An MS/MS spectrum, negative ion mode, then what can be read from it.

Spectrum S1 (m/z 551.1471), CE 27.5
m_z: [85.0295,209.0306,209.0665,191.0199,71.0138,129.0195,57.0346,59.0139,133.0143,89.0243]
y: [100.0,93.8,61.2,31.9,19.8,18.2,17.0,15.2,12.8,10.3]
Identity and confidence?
Ranked ion formulas (unconfirmed): C29H28O9P- 0.30. Small ions: 129.0195 C5H5O4-, 89.0243 C3H5O3-, 85.0295 C4H5O2-, 71.0138 C3H3O2-, 59.0139 C2H3O2-, 57.0346 C3H5O-.

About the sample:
Organism listed for the study: Triticum aestivum
Instrument: Q Exactive
Project: Reference metabolome of Triticum aestivum, several tissues, redundant spectra removed
